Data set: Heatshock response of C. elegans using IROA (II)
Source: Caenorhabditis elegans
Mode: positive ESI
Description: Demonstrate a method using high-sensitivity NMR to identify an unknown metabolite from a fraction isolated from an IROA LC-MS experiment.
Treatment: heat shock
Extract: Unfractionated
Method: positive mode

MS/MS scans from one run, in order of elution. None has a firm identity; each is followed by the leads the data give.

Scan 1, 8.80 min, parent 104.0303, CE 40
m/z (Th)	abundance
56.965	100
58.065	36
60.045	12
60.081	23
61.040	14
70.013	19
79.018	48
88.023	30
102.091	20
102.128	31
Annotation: Formula: undetermined. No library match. The spectrum may be mixed.

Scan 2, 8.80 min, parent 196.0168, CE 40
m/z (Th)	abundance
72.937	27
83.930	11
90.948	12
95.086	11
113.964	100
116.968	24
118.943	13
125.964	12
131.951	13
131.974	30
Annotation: Reads as inorganic or metal-containing ion. Estimated probability 0.65. The spectrum may be mixed.

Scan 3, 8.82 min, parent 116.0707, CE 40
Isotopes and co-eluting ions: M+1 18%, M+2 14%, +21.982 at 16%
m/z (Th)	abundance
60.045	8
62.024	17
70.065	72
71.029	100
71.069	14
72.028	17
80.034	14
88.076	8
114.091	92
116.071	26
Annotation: Neutral losses: CH2O2 to 70.065. Small ions: 88.076 C4H10NO+, 70.065 C4H8N+, 60.045 C2H6NO+. Possible markers: 70.065 (proline immonium). Formula: undetermined. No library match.

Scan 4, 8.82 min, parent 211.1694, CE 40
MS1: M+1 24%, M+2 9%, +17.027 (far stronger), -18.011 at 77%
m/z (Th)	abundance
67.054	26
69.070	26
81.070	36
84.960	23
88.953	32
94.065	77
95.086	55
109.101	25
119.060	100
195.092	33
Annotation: Small ions: 109.101 C8H13+, 95.086 C7H11+, 81.070 C6H9+, 69.070 C5H9+, 67.054 C5H7+. Formula: undetermined. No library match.

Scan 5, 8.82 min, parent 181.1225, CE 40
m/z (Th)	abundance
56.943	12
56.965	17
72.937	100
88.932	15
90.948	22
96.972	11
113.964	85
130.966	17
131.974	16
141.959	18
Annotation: Reads as inorganic or metal-containing ion. Estimated probability 0.80. The spectrum may be mixed.

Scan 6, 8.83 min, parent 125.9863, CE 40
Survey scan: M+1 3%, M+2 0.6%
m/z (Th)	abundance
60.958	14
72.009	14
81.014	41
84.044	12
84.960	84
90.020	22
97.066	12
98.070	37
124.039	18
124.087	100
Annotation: Formula: undetermined. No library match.

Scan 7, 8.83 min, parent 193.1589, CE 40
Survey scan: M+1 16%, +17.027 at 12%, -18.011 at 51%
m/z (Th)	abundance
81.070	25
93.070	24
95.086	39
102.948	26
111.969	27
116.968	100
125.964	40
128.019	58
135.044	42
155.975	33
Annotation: The ion is C13H21O+. May be an in-source fragment. Some main peaks are unassigned, so the spectrum may be mixed.

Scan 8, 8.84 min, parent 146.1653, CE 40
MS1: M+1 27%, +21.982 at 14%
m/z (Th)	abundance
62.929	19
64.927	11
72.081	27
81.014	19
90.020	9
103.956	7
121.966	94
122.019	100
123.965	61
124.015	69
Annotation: Small ions: 72.081 C4H10N+. Formula: undetermined. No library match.

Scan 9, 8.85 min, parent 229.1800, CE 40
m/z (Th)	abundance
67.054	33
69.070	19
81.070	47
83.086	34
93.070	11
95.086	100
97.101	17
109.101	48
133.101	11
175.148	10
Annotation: Likely formula C13H24O3 ([M+H]+, ion C13H25O3+). Estimated probability 0.87. The spectrum may be mixed.
Assigned peaks: 175.148 C13H19+ (3 H2O lost); 133.101 C10H13+ (C3H12O3 lost); 109.101 C8H13+; 97.101 C7H13+; 95.086 C7H11+; 93.070 C7H9+; 83.086 C6H11+; 81.070 C6H9+; 69.070 C5H9+; 67.054 C5H7+
Possible structures for C13H24O3 [M+H]+ (probability): 12-keto tridecanoic acid, CC(=O)CCCCCCCCCCC(=O)O: 15%; none of these: 85%

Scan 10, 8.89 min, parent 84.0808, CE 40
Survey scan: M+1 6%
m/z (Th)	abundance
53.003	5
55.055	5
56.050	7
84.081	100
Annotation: The ion is C5H10N+. This scan alone may not settle the call. Estimated probability 0.98.
Assigned peaks: 84.081 precursor; 56.050 C3H6N+ (C2H4 lost); 55.055 C4H7+ (CH3N lost)

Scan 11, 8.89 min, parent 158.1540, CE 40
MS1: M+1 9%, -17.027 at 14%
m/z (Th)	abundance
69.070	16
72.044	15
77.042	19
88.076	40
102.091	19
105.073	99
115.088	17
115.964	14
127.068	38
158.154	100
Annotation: Ion formula probably C9H20NO+.

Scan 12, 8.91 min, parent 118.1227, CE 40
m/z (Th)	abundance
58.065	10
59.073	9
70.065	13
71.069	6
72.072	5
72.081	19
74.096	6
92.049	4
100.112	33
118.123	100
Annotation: [M+H]+ of C6H15NO; best candidate, uncertain: N,N-Diethylethanolamine, CCN(CC)CCO. Estimated probability 0.61. The spectrum may be mixed.
Assigned peaks: 118.123 precursor; 100.112 C6H14N+ (H2O lost); 74.096 C4H12N+ (C2H4O lost); 72.081 C4H10N+ (C2H6O lost); 70.065 C4H8N+ (C2H8O lost); 58.065 C3H8N+ (C3H8O lost)
Possible structures for C6H15NO [M+H]+ (probability): N,N-Diethylethanolamine, CCN(CC)CCO: 61%; none of these: 39%

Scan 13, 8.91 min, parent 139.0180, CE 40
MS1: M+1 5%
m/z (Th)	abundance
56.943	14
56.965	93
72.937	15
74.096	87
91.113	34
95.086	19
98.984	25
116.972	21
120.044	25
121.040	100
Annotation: Formula: undetermined. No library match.

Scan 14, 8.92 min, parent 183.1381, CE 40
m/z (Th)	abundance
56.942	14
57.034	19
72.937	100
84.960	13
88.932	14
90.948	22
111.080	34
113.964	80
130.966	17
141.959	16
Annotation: Ion formula probably C11H19O2+. This spectrum alone may not be enough to confirm it. Some main peaks are unassigned, so the spectrum may be mixed. The spectrum may be mixed.

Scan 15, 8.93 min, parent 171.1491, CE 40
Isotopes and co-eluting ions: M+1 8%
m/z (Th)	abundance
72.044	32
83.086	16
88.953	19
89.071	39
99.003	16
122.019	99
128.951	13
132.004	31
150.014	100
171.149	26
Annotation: Ion formula probably C9H19N2O+. This spectrum alone may not be enough to confirm it. Some main peaks are unassigned, so the spectrum may be mixed.
